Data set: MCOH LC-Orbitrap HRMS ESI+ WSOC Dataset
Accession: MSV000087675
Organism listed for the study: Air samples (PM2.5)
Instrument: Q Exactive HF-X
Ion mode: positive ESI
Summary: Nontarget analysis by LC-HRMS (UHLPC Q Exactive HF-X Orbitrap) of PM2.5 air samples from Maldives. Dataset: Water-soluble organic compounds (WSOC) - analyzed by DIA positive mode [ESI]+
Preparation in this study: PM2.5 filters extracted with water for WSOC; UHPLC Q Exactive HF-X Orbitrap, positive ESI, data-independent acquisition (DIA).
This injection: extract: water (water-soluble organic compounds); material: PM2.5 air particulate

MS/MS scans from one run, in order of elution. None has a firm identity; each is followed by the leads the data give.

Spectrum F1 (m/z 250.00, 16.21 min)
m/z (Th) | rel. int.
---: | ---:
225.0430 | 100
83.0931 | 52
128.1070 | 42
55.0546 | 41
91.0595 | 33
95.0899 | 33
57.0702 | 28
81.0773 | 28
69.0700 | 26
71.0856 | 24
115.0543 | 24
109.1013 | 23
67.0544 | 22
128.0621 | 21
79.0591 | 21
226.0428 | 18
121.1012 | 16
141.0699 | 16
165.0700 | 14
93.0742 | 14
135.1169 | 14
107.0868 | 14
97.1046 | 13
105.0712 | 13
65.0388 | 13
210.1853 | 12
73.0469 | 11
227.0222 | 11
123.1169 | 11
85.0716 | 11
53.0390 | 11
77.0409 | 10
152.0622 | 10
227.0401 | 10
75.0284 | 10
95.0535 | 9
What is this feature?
Reads as siloxane background ion. This scan alone may not settle the call. Confidence 0.93.

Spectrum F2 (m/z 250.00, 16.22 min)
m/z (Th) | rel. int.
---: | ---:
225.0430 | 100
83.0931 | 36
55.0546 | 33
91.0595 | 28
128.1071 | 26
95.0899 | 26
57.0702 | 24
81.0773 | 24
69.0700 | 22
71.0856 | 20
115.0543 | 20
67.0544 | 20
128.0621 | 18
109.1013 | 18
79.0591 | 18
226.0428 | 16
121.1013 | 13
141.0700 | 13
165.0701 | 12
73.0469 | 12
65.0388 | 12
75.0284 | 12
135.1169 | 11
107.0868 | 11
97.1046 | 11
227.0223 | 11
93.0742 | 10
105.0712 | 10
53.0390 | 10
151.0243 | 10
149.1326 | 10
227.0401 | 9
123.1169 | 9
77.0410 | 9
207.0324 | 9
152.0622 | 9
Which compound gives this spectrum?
Reads as siloxane background ion. This scan alone may not settle the call. Confidence 0.93.

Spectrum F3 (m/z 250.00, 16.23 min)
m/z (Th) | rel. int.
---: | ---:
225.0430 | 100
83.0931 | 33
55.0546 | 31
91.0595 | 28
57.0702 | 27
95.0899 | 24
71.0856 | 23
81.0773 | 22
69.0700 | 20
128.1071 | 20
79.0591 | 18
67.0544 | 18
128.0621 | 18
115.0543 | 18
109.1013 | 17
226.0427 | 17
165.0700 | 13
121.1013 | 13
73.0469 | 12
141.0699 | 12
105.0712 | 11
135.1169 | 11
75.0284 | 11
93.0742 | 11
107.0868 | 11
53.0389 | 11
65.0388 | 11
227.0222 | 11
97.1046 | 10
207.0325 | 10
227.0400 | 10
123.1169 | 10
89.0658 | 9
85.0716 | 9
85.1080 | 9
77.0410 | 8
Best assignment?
Reads as siloxane background ion. This scan alone may not settle the call. Confidence 0.93.

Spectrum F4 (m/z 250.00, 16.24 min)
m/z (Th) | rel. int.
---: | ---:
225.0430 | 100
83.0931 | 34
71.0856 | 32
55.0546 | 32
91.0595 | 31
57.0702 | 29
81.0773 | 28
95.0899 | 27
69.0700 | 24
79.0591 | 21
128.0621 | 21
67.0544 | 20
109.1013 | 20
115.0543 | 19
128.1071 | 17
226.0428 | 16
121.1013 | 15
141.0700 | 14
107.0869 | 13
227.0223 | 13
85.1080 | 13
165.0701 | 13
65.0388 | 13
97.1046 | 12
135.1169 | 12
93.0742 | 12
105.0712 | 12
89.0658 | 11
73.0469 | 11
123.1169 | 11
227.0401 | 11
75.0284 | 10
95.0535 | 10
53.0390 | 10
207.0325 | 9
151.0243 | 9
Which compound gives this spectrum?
Reads as siloxane background ion. This scan alone may not settle the call. Confidence 0.93.

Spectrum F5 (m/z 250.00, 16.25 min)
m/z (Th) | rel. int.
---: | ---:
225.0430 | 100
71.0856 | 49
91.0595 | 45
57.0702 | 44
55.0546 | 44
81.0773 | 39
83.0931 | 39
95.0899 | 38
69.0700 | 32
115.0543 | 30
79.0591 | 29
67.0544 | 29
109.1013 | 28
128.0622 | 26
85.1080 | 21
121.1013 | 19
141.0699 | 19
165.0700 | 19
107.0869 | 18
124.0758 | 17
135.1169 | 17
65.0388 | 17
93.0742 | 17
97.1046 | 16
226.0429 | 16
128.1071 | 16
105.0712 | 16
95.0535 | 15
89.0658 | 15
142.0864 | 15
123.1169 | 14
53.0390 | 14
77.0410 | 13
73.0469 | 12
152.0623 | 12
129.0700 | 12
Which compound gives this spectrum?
Reads as siloxane background ion. This scan alone may not settle the call. Confidence 0.93.

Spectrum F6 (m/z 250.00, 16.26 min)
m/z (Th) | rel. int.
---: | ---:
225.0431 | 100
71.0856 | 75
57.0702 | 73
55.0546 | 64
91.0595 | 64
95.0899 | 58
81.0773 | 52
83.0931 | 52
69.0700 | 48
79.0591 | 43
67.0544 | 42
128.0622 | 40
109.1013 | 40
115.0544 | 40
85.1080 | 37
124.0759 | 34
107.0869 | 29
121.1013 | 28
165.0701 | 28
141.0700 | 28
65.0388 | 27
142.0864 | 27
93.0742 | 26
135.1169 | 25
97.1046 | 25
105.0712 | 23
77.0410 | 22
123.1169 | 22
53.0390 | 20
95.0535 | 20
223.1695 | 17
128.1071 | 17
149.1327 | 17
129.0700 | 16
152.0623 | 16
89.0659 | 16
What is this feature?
Reads as siloxane background ion. This scan alone may not settle the call. Confidence 0.93.

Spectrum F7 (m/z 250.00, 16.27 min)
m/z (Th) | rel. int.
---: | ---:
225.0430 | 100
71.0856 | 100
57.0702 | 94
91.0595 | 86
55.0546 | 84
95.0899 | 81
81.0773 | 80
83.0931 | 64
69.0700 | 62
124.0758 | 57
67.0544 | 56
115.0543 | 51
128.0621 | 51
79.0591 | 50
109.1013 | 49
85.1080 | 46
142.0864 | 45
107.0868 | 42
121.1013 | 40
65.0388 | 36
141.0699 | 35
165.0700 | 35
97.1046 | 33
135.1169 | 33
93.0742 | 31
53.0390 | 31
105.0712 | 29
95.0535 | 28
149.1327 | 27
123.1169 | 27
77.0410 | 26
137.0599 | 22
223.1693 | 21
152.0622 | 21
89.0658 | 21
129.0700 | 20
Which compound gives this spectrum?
Reads as siloxane background ion. This scan alone may not settle the call. Confidence 0.93.

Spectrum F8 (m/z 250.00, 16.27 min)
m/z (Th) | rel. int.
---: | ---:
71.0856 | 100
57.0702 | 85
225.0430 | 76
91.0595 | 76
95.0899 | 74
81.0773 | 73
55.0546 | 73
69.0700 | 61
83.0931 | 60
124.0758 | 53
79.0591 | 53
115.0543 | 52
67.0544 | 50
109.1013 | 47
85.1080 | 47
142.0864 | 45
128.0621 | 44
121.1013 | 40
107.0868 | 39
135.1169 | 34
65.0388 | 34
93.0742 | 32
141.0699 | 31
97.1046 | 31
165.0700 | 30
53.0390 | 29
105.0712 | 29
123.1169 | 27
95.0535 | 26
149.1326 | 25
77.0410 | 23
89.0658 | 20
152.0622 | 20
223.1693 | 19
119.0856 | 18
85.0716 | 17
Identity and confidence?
Reads as siloxane background ion. This scan alone may not settle the call. Confidence 0.93.

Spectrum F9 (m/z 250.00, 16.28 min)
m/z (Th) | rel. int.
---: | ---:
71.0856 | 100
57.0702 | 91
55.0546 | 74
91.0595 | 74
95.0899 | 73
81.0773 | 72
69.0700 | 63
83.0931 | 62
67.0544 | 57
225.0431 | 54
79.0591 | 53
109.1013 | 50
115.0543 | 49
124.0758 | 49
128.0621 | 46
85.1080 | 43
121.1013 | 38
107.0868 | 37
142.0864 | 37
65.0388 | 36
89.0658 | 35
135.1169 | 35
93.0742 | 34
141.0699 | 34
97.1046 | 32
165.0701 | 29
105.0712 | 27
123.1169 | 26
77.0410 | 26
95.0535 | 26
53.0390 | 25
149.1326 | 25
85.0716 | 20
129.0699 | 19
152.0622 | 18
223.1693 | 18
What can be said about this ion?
Reads as siloxane background ion. This scan alone may not settle the call. Confidence 0.93.

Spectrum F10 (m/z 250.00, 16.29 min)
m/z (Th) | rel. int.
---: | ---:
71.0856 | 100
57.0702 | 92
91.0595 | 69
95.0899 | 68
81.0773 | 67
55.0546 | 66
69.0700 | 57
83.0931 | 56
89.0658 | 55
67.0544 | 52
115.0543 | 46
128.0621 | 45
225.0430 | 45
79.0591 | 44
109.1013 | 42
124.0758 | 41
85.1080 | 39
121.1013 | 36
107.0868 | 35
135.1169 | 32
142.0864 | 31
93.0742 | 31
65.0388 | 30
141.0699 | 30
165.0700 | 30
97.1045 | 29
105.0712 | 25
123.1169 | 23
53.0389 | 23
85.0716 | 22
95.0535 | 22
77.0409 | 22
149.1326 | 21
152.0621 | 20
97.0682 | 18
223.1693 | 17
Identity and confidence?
Reads as siloxane background ion. This scan alone may not settle the call. Confidence 0.93.

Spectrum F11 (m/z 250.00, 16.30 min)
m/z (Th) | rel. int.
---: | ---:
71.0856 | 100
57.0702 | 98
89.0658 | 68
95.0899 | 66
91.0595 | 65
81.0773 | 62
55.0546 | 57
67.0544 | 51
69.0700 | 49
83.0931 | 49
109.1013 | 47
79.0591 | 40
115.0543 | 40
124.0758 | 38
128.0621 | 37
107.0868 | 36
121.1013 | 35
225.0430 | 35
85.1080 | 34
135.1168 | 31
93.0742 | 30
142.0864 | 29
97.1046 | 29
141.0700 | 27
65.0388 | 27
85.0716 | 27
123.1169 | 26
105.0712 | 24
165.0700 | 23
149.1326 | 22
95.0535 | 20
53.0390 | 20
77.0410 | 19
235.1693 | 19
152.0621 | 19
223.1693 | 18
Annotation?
Reads as siloxane background ion. This scan alone may not settle the call. Confidence 0.93.

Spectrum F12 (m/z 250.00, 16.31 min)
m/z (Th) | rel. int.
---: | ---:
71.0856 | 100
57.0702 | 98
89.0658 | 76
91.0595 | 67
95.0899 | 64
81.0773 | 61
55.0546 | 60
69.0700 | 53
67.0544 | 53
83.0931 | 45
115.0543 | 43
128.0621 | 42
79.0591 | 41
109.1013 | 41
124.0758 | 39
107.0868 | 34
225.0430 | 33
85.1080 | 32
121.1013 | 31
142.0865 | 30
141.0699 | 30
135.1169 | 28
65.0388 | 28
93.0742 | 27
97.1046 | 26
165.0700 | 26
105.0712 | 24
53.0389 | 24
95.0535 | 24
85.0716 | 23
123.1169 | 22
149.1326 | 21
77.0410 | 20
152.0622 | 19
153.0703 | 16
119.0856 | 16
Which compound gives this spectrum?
Reads as siloxane background ion. This scan alone may not settle the call. Confidence 0.93.

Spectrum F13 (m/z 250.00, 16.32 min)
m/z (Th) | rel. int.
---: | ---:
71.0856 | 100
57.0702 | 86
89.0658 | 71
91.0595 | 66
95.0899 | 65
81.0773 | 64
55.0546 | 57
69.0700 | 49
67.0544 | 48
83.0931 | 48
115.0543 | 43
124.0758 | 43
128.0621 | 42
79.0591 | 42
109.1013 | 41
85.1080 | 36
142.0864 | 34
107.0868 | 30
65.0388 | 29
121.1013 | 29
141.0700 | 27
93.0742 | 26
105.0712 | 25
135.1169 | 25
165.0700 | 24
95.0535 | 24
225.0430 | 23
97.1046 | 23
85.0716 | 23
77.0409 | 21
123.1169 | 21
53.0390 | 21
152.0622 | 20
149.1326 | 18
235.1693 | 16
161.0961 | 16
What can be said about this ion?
Reads as siloxane background ion. This scan alone may not settle the call. Confidence 0.93.

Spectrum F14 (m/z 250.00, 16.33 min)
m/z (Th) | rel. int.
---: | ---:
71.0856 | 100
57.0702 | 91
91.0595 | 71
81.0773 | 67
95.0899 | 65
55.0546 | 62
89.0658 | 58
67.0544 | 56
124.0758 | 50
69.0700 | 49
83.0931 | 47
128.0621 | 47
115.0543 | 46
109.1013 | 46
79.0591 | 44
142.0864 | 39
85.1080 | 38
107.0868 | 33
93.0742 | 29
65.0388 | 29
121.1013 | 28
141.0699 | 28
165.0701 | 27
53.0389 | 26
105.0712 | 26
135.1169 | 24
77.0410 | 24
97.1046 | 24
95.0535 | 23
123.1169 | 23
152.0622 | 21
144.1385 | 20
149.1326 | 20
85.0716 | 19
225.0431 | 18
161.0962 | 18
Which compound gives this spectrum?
Reads as siloxane background ion. This scan alone may not settle the call. Confidence 0.93.

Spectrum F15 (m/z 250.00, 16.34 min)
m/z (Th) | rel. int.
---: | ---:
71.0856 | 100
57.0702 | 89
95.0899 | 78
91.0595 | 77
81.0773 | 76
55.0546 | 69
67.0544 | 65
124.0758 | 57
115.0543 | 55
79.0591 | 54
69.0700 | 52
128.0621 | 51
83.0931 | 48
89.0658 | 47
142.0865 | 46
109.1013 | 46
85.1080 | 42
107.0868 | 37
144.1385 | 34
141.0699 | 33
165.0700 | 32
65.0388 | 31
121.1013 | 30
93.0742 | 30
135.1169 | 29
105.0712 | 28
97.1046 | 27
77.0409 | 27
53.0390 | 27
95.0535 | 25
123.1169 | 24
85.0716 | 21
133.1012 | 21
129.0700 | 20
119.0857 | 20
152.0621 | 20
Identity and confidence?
Reads as siloxane background ion. This scan alone may not settle the call. Confidence 0.93.

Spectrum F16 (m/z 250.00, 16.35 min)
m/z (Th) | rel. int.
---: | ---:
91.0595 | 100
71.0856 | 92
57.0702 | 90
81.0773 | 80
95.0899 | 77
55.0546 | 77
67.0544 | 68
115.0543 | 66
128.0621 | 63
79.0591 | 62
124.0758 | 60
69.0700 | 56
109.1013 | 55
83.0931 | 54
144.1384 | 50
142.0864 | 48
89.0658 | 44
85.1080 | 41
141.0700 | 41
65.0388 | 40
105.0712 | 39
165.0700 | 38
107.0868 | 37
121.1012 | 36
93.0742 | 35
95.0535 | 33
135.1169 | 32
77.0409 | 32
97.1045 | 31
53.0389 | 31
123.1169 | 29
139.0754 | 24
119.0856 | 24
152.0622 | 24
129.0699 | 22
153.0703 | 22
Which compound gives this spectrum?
Reads as siloxane background ion. This scan alone may not settle the call. Confidence 0.93.
